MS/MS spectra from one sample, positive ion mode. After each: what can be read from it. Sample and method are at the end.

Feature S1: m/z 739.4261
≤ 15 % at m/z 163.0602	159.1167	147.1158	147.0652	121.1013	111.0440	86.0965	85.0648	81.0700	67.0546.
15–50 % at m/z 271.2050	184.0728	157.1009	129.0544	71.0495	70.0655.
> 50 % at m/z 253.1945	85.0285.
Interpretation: Fragments with one fitting formula: 163.0602 C6H11O5+, 159.1167 C12H15+, 157.1009 C12H13+, 147.0652 C6H11O4+, 129.0544 C6H9O3+, 121.1013 C9H13+, 111.0440 C6H7O2+, 86.0965 C5H12N+, 85.0648 C5H9O+, 85.0285 C4H5O2+, 81.0700 C6H9+, 71.0495 C4H7O+, 70.0655 C4H8N+, 67.0546 C5H7+. Commonly read as 70.0655 (proline immonium), though other structures fit. Tentative formulas, best first: C40H59N4O9+, score 0.12. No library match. Retention time: 292 s.

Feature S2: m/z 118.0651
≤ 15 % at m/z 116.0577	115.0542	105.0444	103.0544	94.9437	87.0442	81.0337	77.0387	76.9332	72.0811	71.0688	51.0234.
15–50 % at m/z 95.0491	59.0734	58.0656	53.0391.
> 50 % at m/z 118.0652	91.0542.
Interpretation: Composition C8H8N+; not identified further. Retention time: 296 s.

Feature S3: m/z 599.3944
15–50 % at m/z 229.1951 [C17H25+]	215.1797 [C16H23+]	201.1638 [C15H21+]	177.1636 [C13H21+]	175.1482 [C13H19+]	163.1480 [C12H19+]	147.1167 [C11H15+]	133.1010 [C10H13+]	119.0854 [C9H11+]	81.0700 [C6H9+].
> 50 % at m/z 203.1793 [C15H23+]	189.1638 [C14H21+]	161.1325 [C12H17+]	135.1168 [C10H15+]	121.1011 [C9H13+]	109.1012 [C8H13+]	107.0855 [C8H11+]	95.0855 [C7H11+].
Interpretation: [M+H-2H2O]+ of C36H58O9; a weak lead is soyasapogenol B 3-O-beta-glucuronide, CC1(C)CC(O)C2(C)CCC3(C)C(=CCC4C5(C)CCC(OC6OC(C(=O)O)C(O)C(O)C6O)C(C)(CO)C5CCC43C)C2C1 or something close to it. Retention time: 295 s.
Candidates for C36H58O9 [M+H-2H2O]+, with the chance of each: soyasapogenol B 3-O-beta-glucuronide, CC1(C)CC(O)C2(C)CCC3(C)C(=CCC4C5(C)CCC(OC6OC(C(=O)O)C(O)C(O)C6O)C(C)(CO)C5CCC43C)C2C1, p=24%; something else, p=76%

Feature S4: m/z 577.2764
≤ 15 % at m/z 173.1323 [C13H17+]	163.1483 [C12H19+]	159.1164 [C12H15+]	149.1322 [C11H17+]	145.1006 [C11H13+]	109.1011 [C8H13+].
15–50 % at m/z 335.2578 [C21H35O3+]	243.2108 [C18H27+]	135.1168 [C10H15+]	121.1011 [C9H13+]	107.0856 [C8H11+]	98.9841 [H4O4P+]	95.0854 [C7H11+]	93.0697 [C7H9+]	81.0700 [C6H9+]	67.0546 [C5H7+].
> 50 % at m/z 261.2210 [C18H29O+]	155.0103 [C3H8O5P+].
Interpretation: Ion formula probably C27H46O11P+. Retention time: 295 s.

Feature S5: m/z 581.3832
15–50 % at m/z 175.1484 [C13H19+]	163.1484 [C12H19+]	149.1329 [C11H17+]	81.0700 [C6H9+].
> 50 % at m/z 203.1796 [C15H23+]	201.1634 [C15H21+]	189.1636 [C14H21+]	177.1635 [C13H21+]	173.1325 [C13H17+]	161.1324 [C12H17+]	147.1165 [C11H15+]	135.1167 [C10H15+]	133.1010 [C10H13+]	121.1011 [C9H13+]	119.0854 [C9H11+]	109.1011 [C8H13+]	107.0855 [C8H11+]	95.0855 [C7H11+].
Interpretation: Ion formula probably C36H53O6+. Retention time: 297 s.

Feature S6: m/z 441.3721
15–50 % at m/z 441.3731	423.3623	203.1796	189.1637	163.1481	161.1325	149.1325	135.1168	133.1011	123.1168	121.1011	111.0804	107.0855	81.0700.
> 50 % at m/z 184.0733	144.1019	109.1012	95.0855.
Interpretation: Losses from the precursor: H2O to 423.3623. Fragments with one fitting formula: 163.1481 C12H19+, 161.1325 C12H17+, 149.1325 C11H17+, 144.1019 C7H14NO2+, 135.1168 C10H15+, 133.1011 C10H13+, 123.1168 C9H15+, 121.1011 C9H13+, 111.0804 C7H11O+, 109.1012 C8H13+, 107.0855 C8H11+, 95.0855 C7H11+, 81.0700 C6H9+. Formula: undetermined. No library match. Retention time: 295 s.

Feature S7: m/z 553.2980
≤ 15 % at m/z 391.2467	256.0678	185.0770	184.0732 [C9H12O4+•]	121.1013 [C9H13+]	109.1009	104.1072	95.0854 [C7H11+]	86.0966	84.0809	81.0701	67.0546 [C5H7+].
15–50 % at m/z 255.0651 [C15H11O4+].
> 50 % at m/z 553.2975 [precursor].
Interpretation: Ion formula probably C27H46NaO10+. This scan alone may not settle the call. Retention time: 298 s.

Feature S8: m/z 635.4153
15–50 % at m/z 423.3622 [C30H47O+]	229.1950 [C17H25+]	217.1952 [C16H25+]	203.1794 [C15H23+]	189.1638 [C14H21+]	177.1638 [C13H21+]	175.1482 [C13H19+]	163.1482 [C12H19+]	161.1325 [C12H17+]	149.1326 [C11H17+]	147.1169 [C11H15+]	135.1167 [C10H15+]	133.1012 [C10H13+]	121.1012 [C9H13+]	109.1012 [C8H13+]	107.0855 [C8H11+].
> 50 % at m/z 141.0182 [C6H5O4+]	95.0855 [C7H11+].
Interpretation: Ion C36H59O9+, likely [M+H]+ of C36H58O9; structure open. Retention time: 300 s.
Candidates for C36H58O9 [M+H]+, with the chance of each: soyasapogenol B 3-O-beta-glucuronide, CC1(C)CC(O)C2(C)CCC3(C)C(=CCC4C5(C)CCC(OC6OC(C(=O)O)C(O)C(O)C6O)C(C)(CO)C5CCC43C)C2C1, p=17%; something else, p=83%

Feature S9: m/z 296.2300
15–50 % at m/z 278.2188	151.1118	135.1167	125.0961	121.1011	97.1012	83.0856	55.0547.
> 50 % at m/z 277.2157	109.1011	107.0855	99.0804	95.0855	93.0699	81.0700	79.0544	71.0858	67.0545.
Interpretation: Tentatively the lipid FA 18:3;O (C18H30O3, [M+H]+). What was isolated is the M+1 isotope of that ion. Retention time: 291 s.

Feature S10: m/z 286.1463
≤ 15 % at m/z 270.0520	238.1437 [C13H20NO3+]	192.1379 [C12H18NO+]	176.0741 [C7H14NO2S+]	133.0314 [C5H9O2S+]	104.0528 [C4H10NS+]	95.0854	93.0700 [C7H9+]	83.0857 [C6H11+]	82.0651 [C5H8N+]	81.0699 [C6H9+]	67.0545 [C5H7+]	61.0110 [C2H5S+]	55.0547 [C4H7+].
15–50 % at m/z 286.1464 [precursor]	130.0686 [C6H12NS+]	55.0183 [C3H3O+].
> 50 % at m/z 111.0804 [C7H11O+].
Interpretation: Ion formula probably C14H24NO3S+. Retention time: 303 s.

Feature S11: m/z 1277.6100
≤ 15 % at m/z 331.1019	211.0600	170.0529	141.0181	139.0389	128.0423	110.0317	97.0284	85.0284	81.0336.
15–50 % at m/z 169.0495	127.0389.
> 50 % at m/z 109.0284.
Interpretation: Composition C61H95O28+; not identified further. What was isolated is the M+2 isotope of that ion. Retention time: 287 s.

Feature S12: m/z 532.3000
≤ 15 % at m/z 532.2924	473.2269	124.9997 [C2H6O4P+]	60.0813.
15–50 % at m/z 86.0965 [C5H12N+].
> 50 % at m/z 184.0733 [C5H15NO4P+]	104.1070 [C5H14NO+].
Interpretation: Tentatively the lipid PC 18:3 (C26H46NO8P, [M+H]+). Retention time: 291 s.

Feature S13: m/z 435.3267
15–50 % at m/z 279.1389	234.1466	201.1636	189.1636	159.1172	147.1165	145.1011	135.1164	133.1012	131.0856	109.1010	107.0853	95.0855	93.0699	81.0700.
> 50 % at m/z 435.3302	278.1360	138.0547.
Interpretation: Fragments with one fitting formula: 159.1172 C12H15+, 147.1165 C11H15+, 145.1011 C11H13+, 138.0547 C7H8NO2+, 135.1164 C10H15+, 133.1012 C10H13+, 131.0856 C10H11+, 109.1010 C8H13+, 107.0853 C8H11+, 95.0855 C7H11+, 93.0699 C7H9+, 81.0700 C6H9+. Formula: undetermined. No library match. Retention time: 291 s.

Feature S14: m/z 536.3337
≤ 15 % at m/z 536.3348 [precursor]	518.3239	124.9998 [C2H6O4P+]	60.0812 [C3H10N+].
15–50 % at m/z 86.0965 [C5H12N+].
> 50 % at m/z 184.0733 [C5H15NO4P+]	104.1069 [C5H14NO+].
Interpretation: Tentatively the lipid LPC 18:2;O (C26H50NO8P, [M+H]+). Retention time: 289 s.

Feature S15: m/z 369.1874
≤ 15 % at m/z 277.2156	209.1150 [C10H18NaO3+]	207.0651	175.0387 [C10H7O3+]	133.1011 [C10H13+]	121.1011 [C9H13+]	119.0855 [C9H11+]	109.1013 [C8H13+]	107.0857 [C8H11+]	105.0698 [C8H9+]	95.0854 [C7H11+]	93.0698 [C7H9+]	81.0700 [C6H9+]	79.0543 [C6H7+]	69.0702 [C5H9+]	67.0547 [C5H7+].
> 50 % at m/z 369.1878 [precursor]	211.0941 [C9H16NaO4+].
Interpretation: Ion formula probably C17H30NaO7+. This spectrum alone may not be enough to confirm it. Retention time: 288 s.

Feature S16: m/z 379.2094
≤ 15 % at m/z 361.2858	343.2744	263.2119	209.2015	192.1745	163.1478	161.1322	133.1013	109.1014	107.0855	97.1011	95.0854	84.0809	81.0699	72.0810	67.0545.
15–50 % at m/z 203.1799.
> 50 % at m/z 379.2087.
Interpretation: Fragments with one fitting formula: 163.1478 C12H19+, 161.1322 C12H17+, 133.1013 C10H13+, 109.1014 C8H13+, 107.0855 C8H11+, 97.1011 C7H13+, 95.0854 C7H11+, 84.0809 C5H10N+, 81.0699 C6H9+, 72.0810 C4H10N+, 67.0545 C5H7+. Commonly read as 84.0809 (lysine or pipecolate immonium), though other structures fit. Formula: undetermined. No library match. Retention time: 299 s.

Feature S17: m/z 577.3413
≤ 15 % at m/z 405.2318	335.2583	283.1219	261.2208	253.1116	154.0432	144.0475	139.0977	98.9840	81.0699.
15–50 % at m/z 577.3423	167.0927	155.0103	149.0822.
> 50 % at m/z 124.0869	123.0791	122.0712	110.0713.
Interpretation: Fragments with one fitting formula: 167.0927 C7H11N4O+, 149.0822 C7H9N4+, 139.0977 C6H11N4+, 124.0869 C6H10N3+, 122.0712 C6H8N3+, 110.0713 C5H8N3+, 81.0699 C6H9+. Commonly read as 110.0713 (histidine immonium), though other structures fit. Tentative formulas, best first: C30H49N4O5S+, score 0.17. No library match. Retention time: 289 s.

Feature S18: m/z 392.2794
≤ 15 % at m/z 351.1846	333.1733	133.0318	125.0963 [C8H13O+]	121.1009 [C9H13+]	109.1010 [C8H13+]	107.0852 [C8H11+]	97.1012 [C7H13+]	95.0855 [C7H11+]	93.0698 [C7H9+]	83.0855 [C6H11+]	81.0699 [C6H9+]	70.0654	69.0702 [C5H9+]	67.0546 [C5H7+]	55.0547 [C4H7+].
> 50 % at m/z 392.2794 [precursor]	96.0444 [C5H6NO+].
Interpretation: Ion formula probably C23H38NO4+. Retention time: 292 s.

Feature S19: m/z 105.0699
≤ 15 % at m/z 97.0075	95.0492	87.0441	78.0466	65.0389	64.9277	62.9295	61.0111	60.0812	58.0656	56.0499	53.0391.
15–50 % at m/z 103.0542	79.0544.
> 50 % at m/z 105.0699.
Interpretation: Composition C8H9+; not identified further. Retention time: 298 s.

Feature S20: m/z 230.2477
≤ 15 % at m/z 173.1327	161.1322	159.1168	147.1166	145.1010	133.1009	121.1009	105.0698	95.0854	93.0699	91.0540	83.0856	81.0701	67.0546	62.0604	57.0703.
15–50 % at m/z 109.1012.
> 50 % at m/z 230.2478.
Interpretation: Composition C14H32NO+; not identified further. Retention time: 304 s.

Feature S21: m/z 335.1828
≤ 15 % at m/z 317.2092	204.1749	173.1326 [C13H17+]	147.1169 [C11H15+]	145.1008 [C11H13+]	135.1162 [C10H15+]	133.1009 [C10H13+]	133.0318	121.1011 [C9H13+]	119.0855 [C9H11+]	109.1013 [C8H13+]	107.0857 [C8H11+]	93.0701 [C7H9+]	81.0700 [C6H9+]	79.0543 [C6H7+]	67.0545 [C5H7+].
15–50 % at m/z 95.0856 [C7H11+].
> 50 % at m/z 335.1817 [precursor].
Interpretation: Ion C17H28NaO5+, likely [M+Na]+ of C17H28O5; structure open. This scan alone may not settle the call. Retention time: 288 s.

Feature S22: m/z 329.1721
≤ 15 % at m/z 293.2120	275.2009	145.1015 [C11H13+]	133.1014 [C10H13+]	131.0851 [C10H11+]	119.0859 [C9H11+]	107.0858 [C8H11+]	99.0806 [C6H11O+]	97.1014 [C7H13+]	83.0859 [C6H11+]	69.0704 [C5H9+].
15–50 % at m/z 121.1013 [C9H13+]	109.1012 [C8H13+]	95.0854 [C7H11+]	93.0699 [C7H9+]	81.0701 [C6H9+]	67.0546 [C5H7+].
> 50 % at m/z 329.1719 [precursor].
Interpretation: Ion formula probably C18H26NaO4+. Retention time: 302 s.

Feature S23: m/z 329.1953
≤ 15 % at m/z 329.1997	171.1015 [C9H15O3+]	135.0803 [C9H11O+]	109.1012 [C8H13+]	93.0700 [C7H9+]	83.0856 [C6H11+]	79.0543 [C6H7+]	69.0701 [C5H9+]	55.0547 [C4H7+].
15–50 % at m/z 141.0909 [C8H13O2+]	123.0804 [C8H11O+]	107.0855 [C8H11+]	81.0700 [C6H9+]	67.0546 [C5H7+].
> 50 % at m/z 189.1121 [C9H17O4+]	125.0961 [C8H13O+]	97.1012 [C7H13+]	95.0855 [C7H11+].
Interpretation: Ion C17H29O6+, likely [M+H]+ of C17H28O6; structure open. Retention time: 289 s.

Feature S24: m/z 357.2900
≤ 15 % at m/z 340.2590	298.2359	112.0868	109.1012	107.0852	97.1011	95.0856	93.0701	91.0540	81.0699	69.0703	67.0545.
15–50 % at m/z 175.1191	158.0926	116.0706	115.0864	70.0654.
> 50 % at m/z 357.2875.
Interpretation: Fragments with one fitting formula: 116.0706 C5H10NO2+, 115.0864 C5H11N2O+, 112.0868 C5H10N3+, 109.1012 C8H13+, 107.0852 C8H11+, 97.1011 C7H13+, 95.0856 C7H11+, 93.0701 C7H9+, 91.0540 C7H7+, 81.0699 C6H9+, 70.0654 C4H8N+, 69.0703 C5H9+, 67.0545 C5H7+. Commonly read as 70.0654 (proline immonium), though other structures fit. Formula: undetermined. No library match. Retention time: 293 s.

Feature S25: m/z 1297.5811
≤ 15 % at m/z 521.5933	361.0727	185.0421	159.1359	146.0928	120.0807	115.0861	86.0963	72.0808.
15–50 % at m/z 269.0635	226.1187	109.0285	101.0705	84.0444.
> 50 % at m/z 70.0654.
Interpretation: Fragments with one fitting formula: 120.0807 C8H10N+, 115.0861 C5H11N2O+, 109.0285 C6H5O2+, 101.0705 C4H9N2O+, 86.0963 C5H12N+, 84.0444 C4H6NO+, 72.0808 C4H10N+, 70.0654 C4H8N+. Commonly read as 84.0444 (glutamate or glutamine fragment), 70.0654 (proline immonium), though other structures fit. Formula: undetermined. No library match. Retention time: 288 s.

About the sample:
Source given for the study: C57BL/6N
MS platform: Q Exactive
Time: surgery
Extract: methanol-water (1:1)
Material: control food
Latitude and longitude as deposited: 42.06 N, 87.67 W
Method: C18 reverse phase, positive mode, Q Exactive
Dataset: ONR Primary - Stool
Repository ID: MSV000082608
